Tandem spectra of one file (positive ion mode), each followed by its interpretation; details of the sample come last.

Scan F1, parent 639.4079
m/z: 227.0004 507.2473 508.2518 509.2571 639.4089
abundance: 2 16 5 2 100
Ion formula probably C33H60NaO10+. This ion alone may not settle the call. Retention time: 450 s.

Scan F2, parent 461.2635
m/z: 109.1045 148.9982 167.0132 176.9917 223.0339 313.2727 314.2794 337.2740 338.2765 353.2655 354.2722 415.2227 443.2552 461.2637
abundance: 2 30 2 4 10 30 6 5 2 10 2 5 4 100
Tentatively CCCCCCCCCCCCCCCC(=O)OCC(O)COP(=O)(O)OCC or a related isomer (C21H43O7P, [M+Na]+). Class: Glycerophospholipids. Retention time: 468 s.
Annotated peaks: m/z 148.9982 C2H7NaO4P+; m/z 176.9917 C3H7NaO5P+; m/z 223.0339 C5H13NaO6P+; m/z 313.2727 C19H37O3+; m/z 353.2655 C19H38NaO4+; m/z 415.2227 C19H37NaO6P+ loss of C2H6O; m/z 461.2637 C21H43NaO7P+ (precursor)
Chance of each structure for C21H43O7P [M+Na]+: CCCCCCCCCCCCCCCC(=O)OCC(O)COP(=O)(O)OCC 69%; none of these 31%

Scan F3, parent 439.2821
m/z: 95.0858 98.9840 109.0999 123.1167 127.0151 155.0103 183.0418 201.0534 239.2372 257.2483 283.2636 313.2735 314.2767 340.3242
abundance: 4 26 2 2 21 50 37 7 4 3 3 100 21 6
Tentatively CCCCCCCCCCCCCCCC(=O)OCC(O)COP(=O)(O)OCC or a related isomer (C21H43O7P, [M+H]+). Class: Glycerophospholipids. Retention time: 468 s.
Annotated peaks: m/z 95.0858 C7H11+; m/z 98.9840 H4O4P+; m/z 127.0151 C2H8O4P+; m/z 155.0103 C3H8O5P+; m/z 183.0418 C5H12O5P+; m/z 313.2735 C19H37O3+
Chance of each structure for C21H43O7P [M+H]+: CCCCCCCCCCCCCCCC(=O)OCC(O)COP(=O)(O)OCC 69%; CCCCCCCCCCCCCCCC(=O)OCC(O)COP(=O)(OC)OC 7%; none of these 24%

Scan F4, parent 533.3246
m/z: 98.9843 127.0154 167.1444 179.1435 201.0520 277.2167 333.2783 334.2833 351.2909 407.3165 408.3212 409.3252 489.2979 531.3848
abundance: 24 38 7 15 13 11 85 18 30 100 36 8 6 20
Likely formula C27H49O8P ([M+H]+, ion C27H50O8P+). This ion alone may not settle the call. Retention time: 492 s.
Annotated peaks: m/z 98.9843 H4O4P+; m/z 127.0154 C2H8O4P+; m/z 179.1435 C12H19O+; m/z 201.0520 C5H14O6P+; m/z 277.2167 C18H29O2+; m/z 333.2783 C22H37O2+; m/z 407.3165 C25H43O4+; m/z 489.2979 C25H46O7P+ loss of C2H4O

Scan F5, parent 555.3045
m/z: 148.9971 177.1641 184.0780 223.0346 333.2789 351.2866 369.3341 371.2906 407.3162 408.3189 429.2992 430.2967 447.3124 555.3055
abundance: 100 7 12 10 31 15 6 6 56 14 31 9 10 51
Likely formula C27H49O8P ([M+Na]+, ion C27H49NaO8P+). Class: Glycerophospholipids. Retention time: 493 s.
Annotated peaks: m/z 148.9971 C2H7NaO4P+; m/z 177.1641 C13H21+; m/z 223.0346 C5H13NaO6P+; m/z 333.2789 C22H37O2+; m/z 351.2866 C20H40NaO3+; m/z 371.2906 C23H40NaO2+; m/z 407.3162 C25H43O4+; m/z 555.3055 C27H49NaO8P+ (precursor)

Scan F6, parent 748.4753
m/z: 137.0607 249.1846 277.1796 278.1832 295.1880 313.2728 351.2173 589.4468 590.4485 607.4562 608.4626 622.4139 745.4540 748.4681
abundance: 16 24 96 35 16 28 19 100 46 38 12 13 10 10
Ion formula probably C38H71NO11P+. Retention time: 499 s.
Annotated peaks: m/z 249.1846 C16H25O2+; m/z 277.1796 C17H25O3+; m/z 313.2728 C19H37O3+; m/z 351.2173 C20H31O5+; m/z 589.4468 C36H61O6+; m/z 607.4562 C36H63O7+; m/z 748.4681 C38H71NO11P+ (precursor)

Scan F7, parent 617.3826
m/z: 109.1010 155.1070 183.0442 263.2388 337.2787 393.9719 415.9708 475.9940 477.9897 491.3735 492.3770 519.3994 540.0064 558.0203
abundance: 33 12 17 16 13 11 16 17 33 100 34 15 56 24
By mass alone: 155.1070 C9H15O2+, 109.1010 C8H13+. No confident formula. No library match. Retention time: 527 s.

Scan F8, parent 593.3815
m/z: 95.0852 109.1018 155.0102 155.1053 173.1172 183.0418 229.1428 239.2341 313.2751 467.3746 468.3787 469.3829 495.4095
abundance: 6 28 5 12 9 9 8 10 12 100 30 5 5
Likely formula C30H57O9P ([M+H]+, ion C30H58O9P+). Retention time: 552 s.
Annotated peaks: m/z 95.0852 C7H11+; m/z 109.1018 C8H13+; m/z 155.0102 C3H8O5P+; m/z 173.1172 C9H17O3+; m/z 183.0418 C5H12O5P+; m/z 229.1428 C12H21O4+; m/z 467.3746 C28H51O5+
Chance of each structure for C30H57O9P [M+H]+: CCCCCCCCCCCCCCCC(=O)OCC(COP(=O)(O)OCC)OC(=O)CCCCCCCC=O (in silico) 20%; none of these 80%

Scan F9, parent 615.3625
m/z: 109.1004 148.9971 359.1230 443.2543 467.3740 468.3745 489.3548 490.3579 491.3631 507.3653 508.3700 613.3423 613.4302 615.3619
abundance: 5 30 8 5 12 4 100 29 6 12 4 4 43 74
Likely formula C30H57O9P ([M+Na]+, ion C30H57NaO9P+). Retention time: 553 s.
Annotated peaks: m/z 109.1004 C8H13+; m/z 148.9971 C2H7NaO4P+; m/z 359.1230 C14H25NaO7P+; m/z 467.3740 C28H51O5+; m/z 489.3548 C28H50NaO5+; m/z 507.3653 C28H52NaO6+; m/z 615.3619 C30H57NaO9P+ (precursor)
Chance of each structure for C30H57O9P [M+Na]+: CCCCCCCCCCCCCCCC(=O)OCC(COP(=O)(O)OCC)OC(=O)CCCCCCCC=O (in silico) 20%; none of these 80%

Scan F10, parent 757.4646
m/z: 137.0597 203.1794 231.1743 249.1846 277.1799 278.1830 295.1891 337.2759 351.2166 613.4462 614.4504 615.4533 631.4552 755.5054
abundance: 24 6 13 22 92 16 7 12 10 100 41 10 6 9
Tentative formulas, best first: C42H65N2O10+ (score 0.12, explains 88%). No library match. Retention time: 555 s.

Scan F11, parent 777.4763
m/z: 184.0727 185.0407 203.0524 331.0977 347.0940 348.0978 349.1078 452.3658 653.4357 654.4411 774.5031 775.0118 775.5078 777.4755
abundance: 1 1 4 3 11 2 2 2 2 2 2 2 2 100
Ion formula probably C41H70NaO12+. This scan alone may not settle the call. Retention time: 561 s.
Annotated peaks: m/z 184.0727 C9H12O4+•; m/z 203.0524 C6H12NaO6+; m/z 347.0940 C12H20NaO10+; m/z 349.1078 C21H17O5+; m/z 452.3658 C31H48O2+•; m/z 653.4357 C38H62NaO7+; m/z 777.4755 C41H70NaO12+ (precursor)

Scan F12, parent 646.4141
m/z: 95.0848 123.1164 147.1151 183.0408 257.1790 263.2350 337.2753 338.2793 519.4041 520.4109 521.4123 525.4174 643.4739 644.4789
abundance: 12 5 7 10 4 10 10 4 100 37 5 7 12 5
By mass alone: 123.1164 C9H15+, 95.0848 C7H11+. No confident formula. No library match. Retention time: 565 s.

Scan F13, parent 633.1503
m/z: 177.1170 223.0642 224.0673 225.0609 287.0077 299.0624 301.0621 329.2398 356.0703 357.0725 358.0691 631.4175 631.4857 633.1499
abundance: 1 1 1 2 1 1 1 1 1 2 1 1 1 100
Likely siloxane background ion. This scan alone may not settle the call. Retention time: 569 s.

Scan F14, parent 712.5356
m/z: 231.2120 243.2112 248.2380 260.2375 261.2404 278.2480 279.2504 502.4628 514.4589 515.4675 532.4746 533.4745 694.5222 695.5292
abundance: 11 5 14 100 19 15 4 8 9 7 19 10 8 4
Tentatively the lipid HexCer 34:3;O3 (C40H73NO9, [M+H]+). Retention time: 571 s.
Annotated peaks: m/z 243.2112 C18H27+; m/z 248.2380 C17H30N+; m/z 260.2375 C18H30N+; m/z 278.2480 C18H32NO+; m/z 502.4628 C33H60NO2+; m/z 515.4675 C31H63O5+; m/z 694.5222 C40H72NO8+ loss of H2O

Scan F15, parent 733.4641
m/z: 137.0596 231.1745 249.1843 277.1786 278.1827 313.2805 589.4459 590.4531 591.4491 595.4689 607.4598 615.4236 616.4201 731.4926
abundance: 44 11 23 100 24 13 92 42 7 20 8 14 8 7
Tentative formulas, best first: C40H65N2O10+ (score 0.13, explains 86%). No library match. Retention time: 589 s.

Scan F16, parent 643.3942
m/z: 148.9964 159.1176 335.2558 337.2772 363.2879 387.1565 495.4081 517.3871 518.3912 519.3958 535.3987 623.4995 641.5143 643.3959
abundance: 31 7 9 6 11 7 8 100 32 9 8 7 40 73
No confident formula. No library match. Retention time: 599 s.

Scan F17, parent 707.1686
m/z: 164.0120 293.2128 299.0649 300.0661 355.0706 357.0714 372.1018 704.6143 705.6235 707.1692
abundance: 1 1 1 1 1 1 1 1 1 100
Likely siloxane background ion. This scan alone may not settle the call. Retention time: 599 s.

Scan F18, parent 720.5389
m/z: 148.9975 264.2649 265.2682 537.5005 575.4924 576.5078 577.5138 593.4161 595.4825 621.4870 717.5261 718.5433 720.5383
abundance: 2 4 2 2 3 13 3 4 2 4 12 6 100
Composition C40H75NNaO8+; not identified further. This ion alone may not settle the call. Retention time: 609 s.

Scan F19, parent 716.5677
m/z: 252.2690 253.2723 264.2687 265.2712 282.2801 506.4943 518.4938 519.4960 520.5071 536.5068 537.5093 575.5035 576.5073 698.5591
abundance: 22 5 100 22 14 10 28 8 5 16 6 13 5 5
Probably HexCer 34:1;O3, C40H77NO9, as [M+H]+. Retention time: 614 s.
Annotated peaks: m/z 252.2690 C17H34N+; m/z 264.2687 C18H34N+; m/z 506.4943 C33H64NO2+; m/z 518.4938 C34H64NO2+; m/z 520.5071 C34H66NO2+; m/z 575.5035 C37H67O4+

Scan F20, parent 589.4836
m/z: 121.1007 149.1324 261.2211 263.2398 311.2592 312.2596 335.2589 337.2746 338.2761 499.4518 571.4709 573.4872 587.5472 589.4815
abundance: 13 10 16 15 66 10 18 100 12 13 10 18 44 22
Likely formula C37H64O5 ([M+H]+, ion C37H65O5+). Class: Glycerolipids. Retention time: 621 s.
Annotated peaks: m/z 121.1007 C9H13+; m/z 149.1324 C11H17+; m/z 261.2211 C18H29O+; m/z 335.2589 C21H35O3+; m/z 337.2746 C21H37O3+; m/z 499.4518 C34H59O2+ loss of C3H6O3; m/z 571.4709 C37H63O4+ loss of H2O; m/z 589.4815 C37H65O5+ (precursor)

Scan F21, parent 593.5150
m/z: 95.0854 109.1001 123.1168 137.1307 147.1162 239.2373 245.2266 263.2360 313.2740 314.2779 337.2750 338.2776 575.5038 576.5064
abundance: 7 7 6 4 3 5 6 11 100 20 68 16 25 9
Ion formula probably C37H69O5+. Retention time: 633 s.
Annotated peaks: m/z 95.0854 C7H11+; m/z 123.1168 C9H15+; m/z 239.2373 C16H31O+; m/z 245.2266 C18H29+; m/z 263.2360 C18H31O+; m/z 313.2740 C19H37O3+; m/z 575.5038 C37H67O4+ loss of H2O

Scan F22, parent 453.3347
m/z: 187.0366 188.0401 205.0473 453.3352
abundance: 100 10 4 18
Ion formula probably C28H46NaO3+. Retention time: 637 s.
Annotated peaks: m/z 187.0366 C9H8NaO3+; m/z 453.3352 C28H46NaO3+ (precursor)
Chance of each structure for C28H46O3 [M+Na]+: Cc1c(O)cc2c(c1C=O)OC(C)(CCCC(C)CCCC(C)CCCC(C)C)CC2 11%; Cc1cc(O)c(C=O)c2c1OC(C)(CCCC(C)CCCC(C)CCCC(C)C)CC2 10%; CC(=O)c1c(O)ccc2c1OC(C)(CCCC(C)CCCC(C)CCCC(C)C)CC2 6%; CC(=O)c1cc2c(cc1O)OC(C)(CCCC(C)CCCC(C)CCCC(C)C)CC2 4%; none of these 69%

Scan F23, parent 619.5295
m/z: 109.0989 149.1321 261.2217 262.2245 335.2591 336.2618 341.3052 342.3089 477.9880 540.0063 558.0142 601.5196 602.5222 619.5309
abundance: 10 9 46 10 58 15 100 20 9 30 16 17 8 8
Ion formula probably C39H71O5+. Retention time: 641 s.
Annotated peaks: m/z 149.1321 C11H17+; m/z 261.2217 C18H29O+; m/z 335.2591 C21H35O3+; m/z 341.3052 C21H41O3+; m/z 601.5196 C39H69O4+ loss of H2O; m/z 619.5309 C39H71O5+ (precursor)

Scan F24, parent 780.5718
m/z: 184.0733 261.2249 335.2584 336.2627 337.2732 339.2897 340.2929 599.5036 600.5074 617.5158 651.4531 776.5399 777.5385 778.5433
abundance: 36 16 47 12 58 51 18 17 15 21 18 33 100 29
Mass differences fit C6H12O6 to 600.5074. No confident formula. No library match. Retention time: 647 s.

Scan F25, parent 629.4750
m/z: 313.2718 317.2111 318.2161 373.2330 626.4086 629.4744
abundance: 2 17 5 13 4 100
Ion formula probably C37H66NaO6+. Retention time: 648 s.

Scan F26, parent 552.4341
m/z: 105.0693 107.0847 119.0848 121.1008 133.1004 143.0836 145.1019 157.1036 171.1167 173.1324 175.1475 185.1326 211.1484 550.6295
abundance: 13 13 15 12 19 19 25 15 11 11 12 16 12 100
By mass alone: 173.1324 C13H17+, 171.1167 C13H15+, 133.1004 C10H13+, 121.1008 C9H13+, 119.0848 C9H11+, 105.0693 C8H9+. No confident formula. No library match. Retention time: 650 s.

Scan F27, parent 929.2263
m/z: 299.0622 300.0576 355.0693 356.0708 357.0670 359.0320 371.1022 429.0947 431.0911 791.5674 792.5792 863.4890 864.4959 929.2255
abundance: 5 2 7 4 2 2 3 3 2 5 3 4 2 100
Likely siloxane background ion. Retention time: 681 s.

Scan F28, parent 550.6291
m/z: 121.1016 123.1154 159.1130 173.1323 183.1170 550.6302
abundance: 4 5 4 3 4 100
Ion formula probably C38H80N+. Retention time: 683 s.

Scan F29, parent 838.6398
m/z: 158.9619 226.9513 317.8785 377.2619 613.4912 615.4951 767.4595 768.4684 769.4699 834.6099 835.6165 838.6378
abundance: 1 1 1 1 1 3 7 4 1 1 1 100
Composition C46H89NNaO10+; not identified further. This ion alone may not settle the call. Retention time: 684 s.

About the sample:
Species: Solanum lycopersicum
Mass spectrometer: maXis
Sample: strain: cherry tomato; treatment: fresh; setting: Grocery Store; extract: ethanol-water (19:1); organic: yes; material: tomato fruit; time: day 4; method: C18 reverse phase, positive ESI, maXis Impact
Study: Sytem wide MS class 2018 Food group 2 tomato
